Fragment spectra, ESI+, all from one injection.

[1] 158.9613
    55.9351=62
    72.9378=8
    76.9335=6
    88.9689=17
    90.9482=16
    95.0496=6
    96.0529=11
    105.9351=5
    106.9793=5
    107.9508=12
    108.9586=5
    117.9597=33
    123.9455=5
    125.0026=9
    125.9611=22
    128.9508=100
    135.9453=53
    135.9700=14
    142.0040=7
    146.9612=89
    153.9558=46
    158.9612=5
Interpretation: Reads as inorganic or metal-containing ion. Confidence 0.80. Retention time: 0.9 min.

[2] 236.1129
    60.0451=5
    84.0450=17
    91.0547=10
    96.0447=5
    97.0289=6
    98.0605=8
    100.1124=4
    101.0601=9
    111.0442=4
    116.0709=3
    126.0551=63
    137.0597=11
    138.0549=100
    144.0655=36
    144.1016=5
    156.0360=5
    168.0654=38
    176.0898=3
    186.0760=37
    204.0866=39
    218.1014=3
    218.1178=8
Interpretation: Likely Methyl 2-acetamido-2-deoxy-glucopyranoside, COC1OC(CO)C(O)C(O)C1NC(C)=O or a close isomer (C9H17NO6, [M+H]+). Confidence 0.76. Retention time: 1.0 min.
Peak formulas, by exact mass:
  60.0451 = C2H6NO+
  84.0450 = C4H6NO+
  91.0547 = C7H7+
  96.0447 = C5H6NO+
  97.0289 = C5H5O2+
  98.0605 = C5H8NO+
  101.0601 = C5H9O2+
  126.0551 = C6H8NO2+
  137.0597 = C8H9O2+ (loss of CH9NO4)
  138.0549 = C7H8NO2+ (loss of C2H10O4)
  144.0655 = C6H10NO3+ (loss of C3H8O3)
  144.1016 = C7H14NO2+ (loss of C2H4O4)
  168.0654 = C8H10NO3+ (loss of CH8O3)
  186.0760 = C8H12NO4+ (loss of CH6O2)
  204.0866 = C8H14NO5+ (loss of CH4O)

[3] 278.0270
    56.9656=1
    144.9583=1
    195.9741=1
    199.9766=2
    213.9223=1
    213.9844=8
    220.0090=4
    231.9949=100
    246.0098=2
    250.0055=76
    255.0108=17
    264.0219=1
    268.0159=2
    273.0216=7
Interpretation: Reads as metal adduct ion. Confidence 0.59. Retention time: 1.0 min.

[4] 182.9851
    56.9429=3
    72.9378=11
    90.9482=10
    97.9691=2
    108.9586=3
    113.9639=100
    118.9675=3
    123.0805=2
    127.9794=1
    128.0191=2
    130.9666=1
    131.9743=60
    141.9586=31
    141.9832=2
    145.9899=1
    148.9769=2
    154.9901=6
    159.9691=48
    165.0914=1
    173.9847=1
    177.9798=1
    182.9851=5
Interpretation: Reads as inorganic or metal-containing ion. Confidence 0.80. Retention time: 1.0 min.

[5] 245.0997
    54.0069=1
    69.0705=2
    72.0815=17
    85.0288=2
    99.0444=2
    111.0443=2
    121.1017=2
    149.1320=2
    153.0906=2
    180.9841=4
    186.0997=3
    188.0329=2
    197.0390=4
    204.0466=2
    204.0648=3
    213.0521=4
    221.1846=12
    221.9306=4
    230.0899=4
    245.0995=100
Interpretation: By mass alone: 121.1017 C9H13+. No confident formula. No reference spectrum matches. Retention time: 1.0 min.

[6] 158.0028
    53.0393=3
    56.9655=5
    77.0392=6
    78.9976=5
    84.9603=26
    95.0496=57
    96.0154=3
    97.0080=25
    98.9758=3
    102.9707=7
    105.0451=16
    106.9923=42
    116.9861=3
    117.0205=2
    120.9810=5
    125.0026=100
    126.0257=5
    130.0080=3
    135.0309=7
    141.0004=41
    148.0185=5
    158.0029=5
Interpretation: No confident formula. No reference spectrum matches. Retention time: 1.0 min.

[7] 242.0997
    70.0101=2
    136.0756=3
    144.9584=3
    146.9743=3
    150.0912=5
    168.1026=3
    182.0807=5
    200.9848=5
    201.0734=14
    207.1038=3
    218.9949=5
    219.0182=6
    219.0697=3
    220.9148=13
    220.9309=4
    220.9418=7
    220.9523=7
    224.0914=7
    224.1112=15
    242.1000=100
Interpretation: Composition C9H17NNaO5+; not identified further. This ion alone may not settle the call. Retention time: 1.0 min.

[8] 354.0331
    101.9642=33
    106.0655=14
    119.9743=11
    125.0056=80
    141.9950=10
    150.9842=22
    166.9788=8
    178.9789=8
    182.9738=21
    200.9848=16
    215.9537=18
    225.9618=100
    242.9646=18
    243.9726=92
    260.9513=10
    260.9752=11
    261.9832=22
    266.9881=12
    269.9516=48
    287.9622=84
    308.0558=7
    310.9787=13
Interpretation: Reads as inorganic or metal-containing ion. Confidence 0.80. Retention time: 1.0 min.

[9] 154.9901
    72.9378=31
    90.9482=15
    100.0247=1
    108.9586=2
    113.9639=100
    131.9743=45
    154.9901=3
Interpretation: Reads as inorganic or metal-containing ion. Confidence 0.80. Retention time: 1.0 min.

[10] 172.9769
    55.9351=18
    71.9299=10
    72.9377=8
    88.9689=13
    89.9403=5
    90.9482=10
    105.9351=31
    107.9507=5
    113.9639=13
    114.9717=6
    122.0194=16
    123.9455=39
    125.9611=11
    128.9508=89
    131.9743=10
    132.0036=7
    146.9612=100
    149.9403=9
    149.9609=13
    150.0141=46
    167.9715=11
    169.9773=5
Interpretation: Reads as inorganic or metal-containing ion. Confidence 0.80. Retention time: 1.0 min.

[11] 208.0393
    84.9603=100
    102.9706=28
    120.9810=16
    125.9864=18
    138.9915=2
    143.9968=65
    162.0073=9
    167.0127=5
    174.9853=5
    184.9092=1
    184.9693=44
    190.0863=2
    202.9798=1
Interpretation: Probably not a sample metabolite as such: calcium adduct ion, CaC7H10N3O2+. Confidence 0.66. Retention time: 1.1 min.

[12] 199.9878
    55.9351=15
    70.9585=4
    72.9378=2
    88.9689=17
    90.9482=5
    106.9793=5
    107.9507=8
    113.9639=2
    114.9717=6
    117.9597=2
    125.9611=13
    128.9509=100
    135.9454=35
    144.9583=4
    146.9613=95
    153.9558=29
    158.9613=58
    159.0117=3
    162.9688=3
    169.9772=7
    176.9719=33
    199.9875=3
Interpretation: Reads as inorganic or metal-containing ion. Confidence 0.80. Retention time: 1.1 min.

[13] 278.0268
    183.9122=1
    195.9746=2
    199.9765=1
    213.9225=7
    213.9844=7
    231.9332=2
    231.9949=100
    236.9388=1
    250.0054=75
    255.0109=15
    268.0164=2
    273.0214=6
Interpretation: Reads as metal adduct ion. Confidence 0.59. Retention time: 1.1 min.

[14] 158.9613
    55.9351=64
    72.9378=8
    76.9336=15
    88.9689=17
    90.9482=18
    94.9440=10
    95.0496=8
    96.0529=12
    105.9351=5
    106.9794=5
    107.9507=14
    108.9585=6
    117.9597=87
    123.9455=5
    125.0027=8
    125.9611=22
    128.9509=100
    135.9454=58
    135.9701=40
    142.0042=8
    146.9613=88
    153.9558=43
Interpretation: Reads as inorganic or metal-containing ion. Confidence 0.80. Retention time: 1.1 min.

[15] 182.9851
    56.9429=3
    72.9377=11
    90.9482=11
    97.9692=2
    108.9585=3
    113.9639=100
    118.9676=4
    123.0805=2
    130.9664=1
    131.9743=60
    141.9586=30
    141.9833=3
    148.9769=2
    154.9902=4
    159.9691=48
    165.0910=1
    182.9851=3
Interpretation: Reads as inorganic or metal-containing ion. Confidence 0.80. Retention time: 1.1 min.

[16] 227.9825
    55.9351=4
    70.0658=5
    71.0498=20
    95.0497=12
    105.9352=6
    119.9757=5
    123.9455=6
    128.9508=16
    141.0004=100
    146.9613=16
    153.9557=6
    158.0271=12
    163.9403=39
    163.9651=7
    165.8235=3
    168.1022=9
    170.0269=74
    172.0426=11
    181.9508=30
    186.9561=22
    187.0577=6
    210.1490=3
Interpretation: Reads as inorganic or metal-containing ion. Confidence 0.80. Retention time: 1.1 min.

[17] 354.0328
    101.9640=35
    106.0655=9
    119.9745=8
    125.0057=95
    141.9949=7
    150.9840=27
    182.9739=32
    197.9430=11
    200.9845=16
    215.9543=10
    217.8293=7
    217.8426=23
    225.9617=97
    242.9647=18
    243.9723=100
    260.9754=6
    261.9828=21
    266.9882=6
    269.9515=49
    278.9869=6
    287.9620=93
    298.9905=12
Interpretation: Reads as inorganic or metal-containing ion. Confidence 0.80. Retention time: 1.1 min.

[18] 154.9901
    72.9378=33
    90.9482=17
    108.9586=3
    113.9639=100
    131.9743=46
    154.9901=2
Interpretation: Reads as inorganic or metal-containing ion. Confidence 0.80. Retention time: 1.1 min.

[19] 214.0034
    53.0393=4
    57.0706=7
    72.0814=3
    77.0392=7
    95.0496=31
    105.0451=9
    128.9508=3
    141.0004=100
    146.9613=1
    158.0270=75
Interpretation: By mass alone: 105.0451 C6H5N2+. No confident formula. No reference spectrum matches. Retention time: 1.1 min.

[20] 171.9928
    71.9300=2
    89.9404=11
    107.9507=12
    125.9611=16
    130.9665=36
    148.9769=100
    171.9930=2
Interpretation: Reads as inorganic or metal-containing ion. Confidence 0.80. Retention time: 1.2 min.

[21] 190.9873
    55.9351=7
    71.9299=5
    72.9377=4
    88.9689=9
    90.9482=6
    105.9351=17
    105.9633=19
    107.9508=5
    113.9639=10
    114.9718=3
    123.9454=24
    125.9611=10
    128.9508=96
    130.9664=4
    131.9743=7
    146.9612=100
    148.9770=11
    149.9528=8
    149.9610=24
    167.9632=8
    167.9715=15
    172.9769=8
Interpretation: Reads as inorganic or metal-containing ion. Confidence 0.80. Retention time: 1.2 min.

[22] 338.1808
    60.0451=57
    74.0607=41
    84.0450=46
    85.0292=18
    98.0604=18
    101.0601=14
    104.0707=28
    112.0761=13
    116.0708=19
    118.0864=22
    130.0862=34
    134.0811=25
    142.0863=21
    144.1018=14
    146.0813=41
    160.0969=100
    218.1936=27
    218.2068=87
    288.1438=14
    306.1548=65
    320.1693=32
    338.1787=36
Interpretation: Likely formula C14H27NO8 ([M+H]+, ion C14H28NO8+). Confidence 0.84. Retention time: 1.2 min.
Peak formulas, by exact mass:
  60.0451 = C2H6NO+
  74.0607 = C3H8NO+
  84.0450 = C4H6NO+
  85.0292 = C4H5O2+
  98.0604 = C5H8NO+
  101.0601 = C5H9O2+
  104.0707 = C4H10NO2+
  112.0761 = C6H10NO+
  116.0708 = C5H10NO2+
  118.0864 = C5H12NO2+
  130.0862 = C6H12NO2+
  134.0811 = C5H12NO3+
  142.0863 = C7H12NO2+
  144.1018 = C7H14NO2+
  146.0813 = C6H12NO3+
  160.0969 = C7H14NO3+
  288.1438 = C13H22NO6+ (loss of CH6O2)
  306.1548 = C13H24NO7+ (loss of CH4O)
  338.1787 = precursor

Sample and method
Source given for the study: environmental samples
Run details: method: laboratory 8; material: algae extract 15% in marine DOM; extract: PPL solid-phase extraction
Project: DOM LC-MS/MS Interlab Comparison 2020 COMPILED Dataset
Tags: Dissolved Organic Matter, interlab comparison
